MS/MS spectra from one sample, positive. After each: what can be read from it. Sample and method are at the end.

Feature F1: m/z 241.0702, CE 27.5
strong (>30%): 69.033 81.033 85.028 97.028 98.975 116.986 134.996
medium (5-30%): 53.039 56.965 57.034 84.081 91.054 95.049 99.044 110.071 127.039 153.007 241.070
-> By mass alone: 97.028 C5H5O2+, 85.028 C4H5O2+, 69.033 C4H5O+. No confident formula. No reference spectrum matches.

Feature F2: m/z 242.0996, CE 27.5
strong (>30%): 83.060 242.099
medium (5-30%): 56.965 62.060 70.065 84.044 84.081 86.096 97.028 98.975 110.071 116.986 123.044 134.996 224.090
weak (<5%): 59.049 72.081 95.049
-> Losses from the precursor: H2O to 224.090. Ion formula probably C9H17NNaO5+. The call may need more than this one scan.
Structure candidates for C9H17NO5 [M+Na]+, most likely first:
pantothenic acid, CC(C)(CO)C(O)C(=O)NCCC(=O)O, p=0.38
something else, p=0.62

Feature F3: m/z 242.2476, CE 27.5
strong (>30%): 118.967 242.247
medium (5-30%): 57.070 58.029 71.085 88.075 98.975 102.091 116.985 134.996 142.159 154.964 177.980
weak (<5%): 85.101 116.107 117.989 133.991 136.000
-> Fragment formulas: 102.091 C5H12NO+, 57.070 C4H9+. Composition C15H32NO+; not identified further.

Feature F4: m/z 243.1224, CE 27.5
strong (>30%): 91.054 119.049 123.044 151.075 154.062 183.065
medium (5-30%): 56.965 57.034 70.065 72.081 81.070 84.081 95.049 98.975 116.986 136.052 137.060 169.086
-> By mass alone: 137.060 C8H9O2+, 123.044 C7H7O2+, 91.054 C7H7+. Commonly read as 91.054 (benzyl or tropylium), though other structures fit. No confident formula. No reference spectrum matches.

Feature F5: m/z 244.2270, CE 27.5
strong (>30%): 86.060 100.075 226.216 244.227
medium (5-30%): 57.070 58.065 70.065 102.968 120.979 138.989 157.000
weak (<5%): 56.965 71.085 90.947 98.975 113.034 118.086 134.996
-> Losses from the precursor: H2O to 226.216. Fragment formulas: 226.216 C14H28NO+, 100.075 C5H10NO+, 86.060 C4H8NO+, 70.065 C4H8N+, 58.065 C3H8N+, 57.070 C4H9+. C14H30NO2+; most likely C14H29NO2 as [M+H]+. No structure assigned.

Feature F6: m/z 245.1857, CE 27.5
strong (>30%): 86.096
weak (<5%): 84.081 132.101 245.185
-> Fragment formulas: 86.096 C5H12N+, 84.081 C5H10N+. [M+H]+ of C12H24N2O3; probably H-Leu-Ile-OH, CCC(C)C(NC(=O)C(N)CC(C)C)C(=O)O or a near isomer. Class: Carboxylic acids and derivatives.
Structure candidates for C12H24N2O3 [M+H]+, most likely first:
H-Leu-Ile-OH, CCC(C)C(NC(=O)C(N)CC(C)C)C(=O)O, p=0.10
Leucylleucine, CC(C)CC(N)C(=O)NC(CC(C)C)C(=O)O, p=0.05
H-Ile-Leu-OH, CCC(C)C(N)C(=O)NC(CC(C)C)C(=O)O, p=0.05
Isoleucylisoleucine, CCC(C)C(N)C(=O)NC(C(=O)O)C(C)CC, p=0.04
something else, p=0.76

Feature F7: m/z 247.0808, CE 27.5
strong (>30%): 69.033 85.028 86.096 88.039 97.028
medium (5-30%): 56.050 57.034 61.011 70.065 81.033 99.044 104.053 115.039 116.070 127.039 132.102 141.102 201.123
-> Losses from the precursor: C5H8O4 to 115.039, C6H10O5 to 85.028. By mass alone: 97.028 C5H5O2+, 85.028 C4H5O2+, 69.033 C4H5O+. No confident formula. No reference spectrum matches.

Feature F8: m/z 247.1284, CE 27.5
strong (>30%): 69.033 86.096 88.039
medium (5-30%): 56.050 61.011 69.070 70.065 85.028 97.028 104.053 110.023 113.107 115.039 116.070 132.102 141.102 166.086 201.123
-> Losses from the precursor: CH2O2 to 201.123. Fragments: 88.039 C3H6NO2+, 86.096 C5H12N+, 69.033 C4H5O+. [M+H]+ of C10H18N2O5; probably aspartylleucine, CC(C)CC(NC(=O)C(N)CC(=O)O)C(=O)O or a near isomer. Class: Carboxylic acids and derivatives.
Structure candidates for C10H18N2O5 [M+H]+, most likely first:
Asp-Ile, CCC(C)C(NC(=O)C(N)CC(=O)O)C(=O)O, p=0.16
aspartylleucine, CC(C)CC(NC(=O)C(N)CC(=O)O)C(=O)O, p=0.12
something else, p=0.72

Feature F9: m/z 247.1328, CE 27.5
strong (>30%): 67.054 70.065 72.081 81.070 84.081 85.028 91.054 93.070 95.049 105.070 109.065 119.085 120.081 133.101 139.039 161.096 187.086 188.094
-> By mass alone: 105.070 C8H9+, 95.049 C6H7O+, 85.028 C4H5O2+. No confident formula. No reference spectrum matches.

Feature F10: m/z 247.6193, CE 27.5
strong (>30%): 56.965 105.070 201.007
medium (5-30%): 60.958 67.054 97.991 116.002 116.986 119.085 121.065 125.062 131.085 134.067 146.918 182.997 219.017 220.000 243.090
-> No confident formula. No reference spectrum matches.

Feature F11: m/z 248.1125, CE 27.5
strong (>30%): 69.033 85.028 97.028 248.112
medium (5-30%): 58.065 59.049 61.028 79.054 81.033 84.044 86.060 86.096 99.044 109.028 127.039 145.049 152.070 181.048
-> Losses from the precursor: C6H10O5 to 86.060. Peaks explained: 127.039 C6H7O3+, 97.028 C5H5O2+, 86.060 C4H8NO+, 85.028 C4H5O2+, 69.033 C4H5O+, 59.049 C3H7O+. [M+H]+ of C10H17NO6; probably Linamarin, CC(C)(C#N)OC1OC(CO)C(O)C(O)C1O or a near isomer.
Structure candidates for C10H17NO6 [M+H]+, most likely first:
Linamarin, CC(C)(C#N)OC1OC(CO)C(O)C(O)C1O, p=0.78
something else, p=0.22

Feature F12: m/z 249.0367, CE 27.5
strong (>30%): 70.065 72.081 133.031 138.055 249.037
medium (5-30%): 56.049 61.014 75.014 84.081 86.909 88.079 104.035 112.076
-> By mass alone: 104.035 C3H6NO3+, 72.081 C4H10N+, 70.065 C4H8N+. Commonly read as 70.065 (proline immonium), though other structures fit. Ranked ion formulas (unconfirmed): C8H13N2O3S2+ (score 0.15, explains 82%). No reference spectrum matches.

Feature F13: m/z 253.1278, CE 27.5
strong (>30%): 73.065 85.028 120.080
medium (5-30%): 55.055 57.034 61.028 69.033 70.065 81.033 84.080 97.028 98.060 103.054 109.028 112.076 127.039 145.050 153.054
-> Losses from the precursor: C6H12O6 to 73.065. By mass alone: 120.080 C8H10N+, 98.060 C5H8NO+, 73.065 C4H9O+. Commonly read as 120.080 (phenylalanine immonium), though other structures fit. No confident formula. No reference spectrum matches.

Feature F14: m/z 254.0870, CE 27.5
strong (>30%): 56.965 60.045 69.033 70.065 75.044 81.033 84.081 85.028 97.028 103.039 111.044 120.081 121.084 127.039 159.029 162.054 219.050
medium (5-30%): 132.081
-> Losses from the precursor: H2O + NH3 to 219.050. Fragment formulas: 219.050 C8H11O7+, 159.029 C6H7O5+, 84.081 C5H10N+, 81.033 C5H5O+, 70.065 C4H8N+, 60.045 C2H6NO+. Ion formula probably C8H16NO8+.

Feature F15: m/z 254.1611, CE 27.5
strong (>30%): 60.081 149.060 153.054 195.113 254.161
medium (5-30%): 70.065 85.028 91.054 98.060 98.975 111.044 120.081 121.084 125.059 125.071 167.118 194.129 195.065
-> Ion formula probably C11H20N5O2+. The call may need more than this one scan.
Structure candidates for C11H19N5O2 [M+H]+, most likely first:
Verpacamide A, NC(N)=NCCCC1NC(=O)C2CCCN2C1=O, p=0.35
something else, p=0.65

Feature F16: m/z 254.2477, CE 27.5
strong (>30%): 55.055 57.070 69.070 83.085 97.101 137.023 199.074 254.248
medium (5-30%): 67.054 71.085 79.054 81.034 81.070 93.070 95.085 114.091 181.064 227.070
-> Fragment formulas: 69.070 C5H9+, 55.055 C4H7+. Tentatively the lipid FA 16:1 amide (C16H31NO, [M+H]+).

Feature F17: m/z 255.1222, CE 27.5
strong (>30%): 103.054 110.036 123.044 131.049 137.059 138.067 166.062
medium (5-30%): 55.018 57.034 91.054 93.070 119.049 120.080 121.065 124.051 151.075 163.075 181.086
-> Fragment formulas: 163.075 C10H11O2+, 137.059 C8H9O2+, 131.049 C9H7O+, 123.044 C7H7O2+, 103.054 C8H7+, 57.034 C3H5O+. C13H19O5+; most likely C13H18O5 as [M+H]+. No structure assigned.

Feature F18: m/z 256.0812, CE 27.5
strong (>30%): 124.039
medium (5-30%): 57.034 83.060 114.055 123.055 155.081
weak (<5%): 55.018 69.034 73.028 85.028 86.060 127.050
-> Losses from the precursor: C5H8O4 to 124.039. Assigned ions: 124.039 C6H6NO2+, 114.055 C5H8NO2+, 85.028 C4H5O2+, 69.034 C4H5O+, 57.034 C3H5O+. Tentatively ribosylnicotinic acid, O=C([O-])c1ccc[n+](C2OC(CO)C(O)C2O)c1 (C11H13NO6, [M+H]+).
Structure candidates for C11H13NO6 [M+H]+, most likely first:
ribosylnicotinic acid, O=C([O-])c1ccc[n+](C2OC(CO)C(O)C2O)c1, p=0.69
O=C([O-])c1ccc[n+](C2OCC(O)C(O)C2O)c1, p=0.06
something else, p=0.25

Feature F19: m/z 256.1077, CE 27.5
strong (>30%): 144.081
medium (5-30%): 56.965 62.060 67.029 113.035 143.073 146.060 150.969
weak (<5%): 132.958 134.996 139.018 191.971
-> Fragments: 146.060 C9H8NO+, 144.081 C10H10N+, 113.035 C4H5N2O2+, 67.029 C3H3N2+. C14H14N3O2+; most likely C14H13N3O2 as [M+H]+. No structure assigned. Class: Indoles and derivatives.

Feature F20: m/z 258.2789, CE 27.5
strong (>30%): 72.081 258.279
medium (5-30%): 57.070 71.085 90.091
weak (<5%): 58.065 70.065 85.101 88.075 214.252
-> Assigned ions: 90.091 C4H12NO+, 72.081 C4H10N+. Tentatively dodecyl-(2-hydroxyethyl)-dimethylazanium, CCCCCCCCCCCC[N+](C)(C)CCO or a related isomer (C16H36NO, [M]+). Class: Organonitrogen compounds.
Structure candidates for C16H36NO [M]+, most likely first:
dodecyl-(2-hydroxyethyl)-dimethylazanium, CCCCCCCCCCCC[N+](C)(C)CCO, p=0.68
something else, p=0.32

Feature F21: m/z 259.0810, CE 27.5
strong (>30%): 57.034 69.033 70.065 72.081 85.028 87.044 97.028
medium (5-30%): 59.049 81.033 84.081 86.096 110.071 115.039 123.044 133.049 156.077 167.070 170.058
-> Losses from the precursor: C6H10O5 to 97.028. By mass alone: 97.028 C5H5O2+, 85.028 C4H5O2+, 69.033 C4H5O+. No confident formula. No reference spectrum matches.

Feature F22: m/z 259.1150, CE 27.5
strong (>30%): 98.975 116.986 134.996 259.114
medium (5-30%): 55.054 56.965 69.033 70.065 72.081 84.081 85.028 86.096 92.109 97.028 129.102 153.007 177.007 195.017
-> By mass alone: 84.081 C5H10N+, 72.081 C4H10N+, 70.065 C4H8N+. Commonly read as 84.081 (lysine or pipecolate immonium), though other structures fit. No confident formula. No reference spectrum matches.

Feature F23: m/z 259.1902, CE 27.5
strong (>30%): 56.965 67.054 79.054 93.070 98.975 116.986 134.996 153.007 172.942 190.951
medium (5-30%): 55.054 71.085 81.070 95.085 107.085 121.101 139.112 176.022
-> Main product ions: 93.070 C7H9+, 67.054 C5H7+. Ion formula probably C14H27O4+. Some main peaks are unassigned, so the spectrum may be mixed.

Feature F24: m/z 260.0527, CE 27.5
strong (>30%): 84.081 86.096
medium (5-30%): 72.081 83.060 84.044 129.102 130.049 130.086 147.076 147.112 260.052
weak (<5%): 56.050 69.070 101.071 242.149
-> Ion formula probably C6H15NO8P+. The call may need more than this one scan.
Structure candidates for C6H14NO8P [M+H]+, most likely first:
glycero-3-phosphoserine, NC(COP(=O)(O)OCC(O)CO)C(=O)O, p=0.52
NC(COP(=O)(O)OC(CO)CO)C(=O)O, p=0.03
something else, p=0.45

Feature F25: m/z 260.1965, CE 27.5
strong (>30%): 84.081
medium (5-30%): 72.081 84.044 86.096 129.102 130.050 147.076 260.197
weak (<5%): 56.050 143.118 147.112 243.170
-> Main product ions: 147.076 C5H11N2O3+, 130.050 C5H8NO3+, 86.096 C5H12N+, 84.081 C5H10N+, 84.044 C4H6NO+, 72.081 C4H10N+. [M+H]+ of C12H25N3O3; probably H-Lys-Leu-OH, CC(C)CC(NC(=O)C(N)CCCCN)C(=O)O or a near isomer. Class: Carboxylic acids and derivatives.
Structure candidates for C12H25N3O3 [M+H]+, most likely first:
Lysyl-Isoleucine, CCC(C)C(NC(=O)C(N)CCCCN)C(=O)O, p=0.09
isoleucyl-lysine, CCC(C)C(N)C(=O)NC(CCCCN)C(=O)O, p=0.05
H-Lys-Leu-OH, CC(C)CC(NC(=O)C(N)CCCCN)C(=O)O, p=0.05
6-amino-2-(2-aminohexanoylamino)hexanoic acid, CCCCC(N)C(=O)NC(CCCCN)C(=O)O, p=0.03
something else, p=0.78

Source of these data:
Organism listed for the study: Manihot esculenta
Mass spectrometer: Q Exactive
Title: Reference metabolome of Manihot esculenta, several tissues, redundant spectra removed
